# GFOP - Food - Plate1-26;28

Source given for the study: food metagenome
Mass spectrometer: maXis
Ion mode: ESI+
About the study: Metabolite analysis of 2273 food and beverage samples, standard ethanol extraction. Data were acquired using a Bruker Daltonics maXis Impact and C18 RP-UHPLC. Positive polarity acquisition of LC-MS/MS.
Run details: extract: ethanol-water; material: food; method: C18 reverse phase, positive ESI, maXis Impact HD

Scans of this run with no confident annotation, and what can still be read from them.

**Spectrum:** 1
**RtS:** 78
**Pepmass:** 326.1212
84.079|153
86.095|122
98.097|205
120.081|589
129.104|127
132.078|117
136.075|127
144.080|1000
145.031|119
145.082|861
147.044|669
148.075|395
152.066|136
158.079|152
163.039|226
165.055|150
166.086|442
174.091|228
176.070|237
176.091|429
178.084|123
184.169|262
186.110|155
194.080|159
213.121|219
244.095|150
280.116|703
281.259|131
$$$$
Composition C15H20NO7+; not identified further. This scan alone may not settle the call. Confidence 0.96.
Peak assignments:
- 84.079 = C5H10N+
- 86.095 = C5H12N+
- 98.097 = C6H12N+
- 120.081 = C8H10N+
- 136.075 = C8H10NO+
- 144.080 = C10H10N+
- 147.044 = C9H7O2+
- 148.075 = C9H10NO+
- 158.079 = C7H12NO3+
- 163.039 = C9H7O3+
- 165.055 = C9H9O3+
- 166.086 = C9H12NO2+
- 174.091 = C11H12NO+
- 176.070 = C10H10NO2+
- 176.091 = C7H14NO4+
- 194.080 = C10H12NO3+
- 244.095 = C14H14NO3+ loss of CH6O4
- 280.116 = C14H18NO5+ loss of CH2O2

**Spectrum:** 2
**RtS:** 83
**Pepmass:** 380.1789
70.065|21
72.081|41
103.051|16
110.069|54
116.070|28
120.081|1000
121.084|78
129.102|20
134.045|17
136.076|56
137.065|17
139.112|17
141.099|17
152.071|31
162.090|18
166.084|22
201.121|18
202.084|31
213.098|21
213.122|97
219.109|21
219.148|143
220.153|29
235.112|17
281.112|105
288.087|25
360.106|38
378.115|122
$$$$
[M+H]+ of C18H25N3O6; a weak lead is Asp-Val-Phe, CC(C)C(NC(=O)C(N)CC(=O)O)C(=O)NC(Cc1ccccc1)C(=O)O or something close to it. Confidence 0.52.
Peak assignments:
- 72.081 = C4H10N+
- 120.081 = C8H10N+
- 136.076 = C8H10NO+
- 213.122 = C10H17N2O3+
- 219.148 = C13H19N2O+
- 281.112 = C13H17N2O5+ loss of C5H9NO

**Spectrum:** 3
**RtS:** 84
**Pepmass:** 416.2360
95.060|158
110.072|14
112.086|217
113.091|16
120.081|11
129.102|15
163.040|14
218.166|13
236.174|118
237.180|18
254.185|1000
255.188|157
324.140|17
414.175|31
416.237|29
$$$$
Likely formula C19H33N3O7 ([M+H]+, ion C19H34N3O7+). Confidence 0.81.
Peak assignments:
- 95.060 = C5H7N2+
- 112.086 = C5H10N3+
- 236.174 = C13H22N3O+
- 254.185 = C13H24N3O2+
- 416.237 = C19H34N3O7+ precursor
